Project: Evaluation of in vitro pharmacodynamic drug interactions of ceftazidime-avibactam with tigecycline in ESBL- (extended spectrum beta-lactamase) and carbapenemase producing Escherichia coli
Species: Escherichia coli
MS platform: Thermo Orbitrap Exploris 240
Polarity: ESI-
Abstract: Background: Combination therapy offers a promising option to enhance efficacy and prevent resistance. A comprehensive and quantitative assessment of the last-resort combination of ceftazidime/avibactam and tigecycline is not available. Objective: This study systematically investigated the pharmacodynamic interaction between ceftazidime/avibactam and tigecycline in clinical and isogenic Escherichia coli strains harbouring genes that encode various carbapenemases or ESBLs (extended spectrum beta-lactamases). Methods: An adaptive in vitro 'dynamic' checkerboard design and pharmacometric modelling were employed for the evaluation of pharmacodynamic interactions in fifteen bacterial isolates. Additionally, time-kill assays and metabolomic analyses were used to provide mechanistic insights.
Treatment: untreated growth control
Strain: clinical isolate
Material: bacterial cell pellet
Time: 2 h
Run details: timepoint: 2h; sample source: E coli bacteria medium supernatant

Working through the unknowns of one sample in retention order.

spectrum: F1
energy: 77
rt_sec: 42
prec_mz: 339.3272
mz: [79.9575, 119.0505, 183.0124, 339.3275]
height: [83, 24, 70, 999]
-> Ion formula probably C22H43O2-.

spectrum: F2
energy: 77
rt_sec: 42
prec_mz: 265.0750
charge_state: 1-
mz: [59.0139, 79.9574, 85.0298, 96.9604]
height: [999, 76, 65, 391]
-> Ion formula probably C10H17O6S-. A better scan would help confirm this. Confidence 0.83.
Assigned peaks: 59.0139 = C2H3O2- | 85.0298 = C4H5O2- | 96.9604 = HO4S-

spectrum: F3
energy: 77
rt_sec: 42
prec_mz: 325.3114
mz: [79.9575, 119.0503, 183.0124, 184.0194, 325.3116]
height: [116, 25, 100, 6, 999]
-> Ion formula probably C21H41O2-.

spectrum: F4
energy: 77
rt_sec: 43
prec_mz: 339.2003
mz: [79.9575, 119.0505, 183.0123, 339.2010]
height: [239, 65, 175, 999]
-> Probably not a sample metabolite as such: calcium adduct ion, CaC13H35N2O3S-. Confidence 0.50. The spectrum may be mixed.

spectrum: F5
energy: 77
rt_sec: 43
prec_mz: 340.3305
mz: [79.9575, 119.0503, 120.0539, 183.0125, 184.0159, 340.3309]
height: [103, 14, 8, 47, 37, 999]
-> Ion formula probably C22H43O2-. What was isolated is the M+1 isotope of that ion.

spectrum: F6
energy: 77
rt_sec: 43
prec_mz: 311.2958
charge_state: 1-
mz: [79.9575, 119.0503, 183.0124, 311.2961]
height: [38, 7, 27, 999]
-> Ion C20H39O2-, likely [M-H]- of C20H40O2; structure open.

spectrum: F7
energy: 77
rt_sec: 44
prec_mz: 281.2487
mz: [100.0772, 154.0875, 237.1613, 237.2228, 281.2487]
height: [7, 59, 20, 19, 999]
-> Ion formula probably C18H33O2-. Possibly formed in the source.

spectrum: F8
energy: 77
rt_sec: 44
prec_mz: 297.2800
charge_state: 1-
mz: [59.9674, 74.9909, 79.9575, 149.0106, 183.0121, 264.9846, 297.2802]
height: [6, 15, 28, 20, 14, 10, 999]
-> Composition C19H37O2-; not identified further.

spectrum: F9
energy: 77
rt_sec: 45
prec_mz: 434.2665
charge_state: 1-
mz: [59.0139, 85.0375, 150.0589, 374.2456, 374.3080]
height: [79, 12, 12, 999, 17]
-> Ion formula probably C23H36N3O5-. Confidence 0.71.
Assigned peaks: 59.0139 = C2H3O2- | 374.2456 = C21H32N3O3- (C2H4O2 lost)

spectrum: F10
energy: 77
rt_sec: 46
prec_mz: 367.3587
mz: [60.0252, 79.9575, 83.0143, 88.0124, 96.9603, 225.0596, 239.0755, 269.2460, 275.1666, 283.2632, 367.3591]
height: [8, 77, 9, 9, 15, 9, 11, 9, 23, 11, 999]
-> Ion formula probably C24H47O2-.

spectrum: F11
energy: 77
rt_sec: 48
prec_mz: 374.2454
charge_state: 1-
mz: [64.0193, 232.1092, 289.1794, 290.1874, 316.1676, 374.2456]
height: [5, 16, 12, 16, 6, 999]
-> [M-H]- of C21H33N3O3; best candidate, uncertain: CC(C)(C)C(=O)Nc1cc(NC(=O)C(C)(C)C)cc(NC(=O)C(C)(C)C)c1. Likely class: Benzene and substituted derivatives. Confidence 0.55.
Candidates for C21H33N3O3 [M-H]-, with the chance of each: CC(C)(C)C(=O)Nc1cc(NC(=O)C(C)(C)C)cc(NC(=O)C(C)(C)C)c1 0.55 | not listed 0.45
Assigned peaks: 64.0193 = C4H2N- | 232.1092 = C12H14N3O2- | 289.1794 = C16H23N3O2-• | 290.1874 = C16H24N3O2- (C5H8O lost) | 316.1676 = C17H22N3O3- (C4H10 lost) | 374.2456 = precursor

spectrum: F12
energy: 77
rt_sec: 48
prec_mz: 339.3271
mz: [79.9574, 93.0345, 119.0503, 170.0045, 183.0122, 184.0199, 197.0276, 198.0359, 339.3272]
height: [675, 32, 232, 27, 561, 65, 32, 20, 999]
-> Ion formula probably C22H43O2-. The spectrum may be mixed.

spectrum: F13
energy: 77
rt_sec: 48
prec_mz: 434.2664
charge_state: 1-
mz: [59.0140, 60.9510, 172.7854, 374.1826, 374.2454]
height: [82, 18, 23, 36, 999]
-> Ion C23H36N3O5-, likely [M+CH3COO]- of C21H33N3O3; structure open. Likely class: Benzene and substituted derivatives. Confidence 0.78.
Candidates for C21H33N3O3 [M+CH3COO]-, with the chance of each: CC(C)(C)C(=O)Nc1cc(NC(=O)C(C)(C)C)cc(NC(=O)C(C)(C)C)c1 0.49 | N-[3,5-bis(3-methylbutanoylamino)phenyl]-3-methylbutanamide, CC(C)CC(=O)Nc1cc(NC(=O)CC(C)C)cc(NC(=O)CC(C)C)c1 0.04 | not listed 0.47
Assigned peaks: 59.0140 = C2H3O2- | 374.2454 = C21H32N3O3- (C2H4O2 lost)

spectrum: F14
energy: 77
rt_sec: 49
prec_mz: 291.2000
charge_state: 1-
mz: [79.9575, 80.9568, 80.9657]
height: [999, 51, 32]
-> Ion formula probably C15H31O3S-. Confidence 0.73.
Candidates for C15H32O3S [M-H]-, with the chance of each: pentadecane-1-sulfonic acid, CCCCCCCCCCCCCCCS(=O)(=O)O 0.14 | not listed 0.86

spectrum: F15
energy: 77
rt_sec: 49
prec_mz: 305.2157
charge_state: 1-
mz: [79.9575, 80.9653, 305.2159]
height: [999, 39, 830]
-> [M-H]- of C16H34O3S; probably 1-Hexadecanesulfonic acid, CCCCCCCCCCCCCCCCS(=O)(=O)O or a near isomer. Likely class: Organic sulfonic acids and derivatives. Confidence 0.80.
Candidates for C16H34O3S [M-H]-, with the chance of each: 1-Hexadecanesulfonic acid, CCCCCCCCCCCCCCCCS(=O)(=O)O 0.80 | not listed 0.20

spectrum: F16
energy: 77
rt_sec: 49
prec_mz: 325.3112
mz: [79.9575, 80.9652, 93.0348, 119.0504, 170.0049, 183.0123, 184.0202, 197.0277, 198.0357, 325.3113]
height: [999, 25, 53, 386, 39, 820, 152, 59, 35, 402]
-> Ion formula probably C21H41O2-. The spectrum may be mixed.

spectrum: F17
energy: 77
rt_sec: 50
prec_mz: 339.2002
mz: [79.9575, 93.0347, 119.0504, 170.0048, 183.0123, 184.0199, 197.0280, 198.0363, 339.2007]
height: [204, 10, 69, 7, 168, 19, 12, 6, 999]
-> Probably not a sample metabolite as such: calcium adduct ion, CaC13H35N2O3S-. Confidence 0.50.

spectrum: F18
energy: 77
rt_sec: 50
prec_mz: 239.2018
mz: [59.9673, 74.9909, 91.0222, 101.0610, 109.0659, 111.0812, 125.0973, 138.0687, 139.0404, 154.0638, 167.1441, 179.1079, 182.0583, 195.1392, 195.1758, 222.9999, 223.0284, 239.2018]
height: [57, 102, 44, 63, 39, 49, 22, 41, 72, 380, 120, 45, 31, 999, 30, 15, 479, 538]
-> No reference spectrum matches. No confident formula. The spectrum may be mixed.

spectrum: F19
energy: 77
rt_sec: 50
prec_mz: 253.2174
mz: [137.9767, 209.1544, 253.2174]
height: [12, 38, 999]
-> Ion C16H29O2-, likely [M-H]- of C16H30O2; structure open. A better scan would help confirm this. Confidence 0.73.
Assigned peaks: 209.1544 = C13H21O2- (C3H8 lost) | 253.2174 = precursor

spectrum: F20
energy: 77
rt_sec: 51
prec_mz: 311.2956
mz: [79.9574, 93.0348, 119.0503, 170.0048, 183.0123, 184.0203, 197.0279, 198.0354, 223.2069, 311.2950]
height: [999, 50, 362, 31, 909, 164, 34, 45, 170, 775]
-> Ion C20H39O2-, likely [M-H]- of C20H40O2; structure open. The spectrum may be mixed.

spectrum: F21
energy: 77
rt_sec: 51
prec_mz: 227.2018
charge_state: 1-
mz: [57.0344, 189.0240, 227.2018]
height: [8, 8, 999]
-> Ion C14H27O2-, likely [M-H]- of C14H28O2; structure open. A better scan would help confirm this. Confidence 0.78.
Candidates for C14H28O2 [M-H]-, with the chance of each: Undecanal propyleneglycol acetal, CCCCCCCCCCC1OCC(C)O1 0.14 | not listed 0.86
Assigned peaks: 57.0344 = C3H5O- | 227.2018 = precursor

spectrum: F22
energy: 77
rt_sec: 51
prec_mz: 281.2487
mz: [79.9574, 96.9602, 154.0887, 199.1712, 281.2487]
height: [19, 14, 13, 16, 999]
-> Composition C18H33O2-; not identified further. Possibly formed in the source.

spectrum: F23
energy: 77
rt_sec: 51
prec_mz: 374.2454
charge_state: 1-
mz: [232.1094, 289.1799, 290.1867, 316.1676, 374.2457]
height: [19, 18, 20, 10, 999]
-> [M-H]- of C21H33N3O3; best candidate, uncertain: CC(C)(C)C(=O)Nc1cc(NC(=O)C(C)(C)C)cc(NC(=O)C(C)(C)C)c1. Confidence 0.55.
Candidates for C21H33N3O3 [M-H]-, with the chance of each: CC(C)(C)C(=O)Nc1cc(NC(=O)C(C)(C)C)cc(NC(=O)C(C)(C)C)c1 0.55 | not listed 0.45
Assigned peaks: 232.1094 = C12H14N3O2- | 289.1799 = C16H23N3O2-• | 290.1867 = C16H24N3O2- (C5H8O lost) | 316.1676 = C17H22N3O3- (C4H10 lost) | 374.2457 = precursor

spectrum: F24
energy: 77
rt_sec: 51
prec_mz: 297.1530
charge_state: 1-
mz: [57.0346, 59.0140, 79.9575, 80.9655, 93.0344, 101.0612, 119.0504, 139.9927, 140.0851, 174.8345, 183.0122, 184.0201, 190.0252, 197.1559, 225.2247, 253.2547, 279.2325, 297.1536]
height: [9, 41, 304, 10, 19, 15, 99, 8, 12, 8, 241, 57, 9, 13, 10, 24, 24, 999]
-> Tentatively 4-decan-3-ylbenzenesulfonic acid, CCCCCCCC(CC)c1ccc(S(=O)(=O)O)cc1 or a related isomer (C16H26O3S, [M-H]-). Likely class: Benzene and substituted derivatives. Confidence 0.50. The spectrum may be mixed.
Candidates for C16H26O3S [M-H]-, with the chance of each: 4-decan-3-ylbenzenesulfonic acid, CCCCCCCC(CC)c1ccc(S(=O)(=O)O)cc1 0.26 | 4-decan-5-ylbenzenesulfonic acid, CCCCCC(CCCC)c1ccc(S(=O)(=O)O)cc1 0.13 | C10-LAS, CCCCCCC(CCC)c1ccc(S(=O)(=O)O)cc1 0.10 | 4-decan-2-ylbenzenesulfonic acid, CCCCCCCCC(C)c1ccc(S(=O)(=O)O)cc1 0.09 | not listed 0.42
Assigned peaks: 59.0140 = C2H3O2- | 93.0344 = C6H5O- | 101.0612 = C5H9O2- | 119.0504 = C8H7O- | 183.0122 = C8H7O3S- | 184.0201 = C8H8O3S-• | 297.1536 = precursor

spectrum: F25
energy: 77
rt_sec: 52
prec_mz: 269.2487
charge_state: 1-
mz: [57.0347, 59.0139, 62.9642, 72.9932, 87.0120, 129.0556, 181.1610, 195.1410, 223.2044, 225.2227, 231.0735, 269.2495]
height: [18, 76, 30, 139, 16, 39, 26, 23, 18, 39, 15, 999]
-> Composition C17H33O2-; not identified further. Possibly formed in the source.
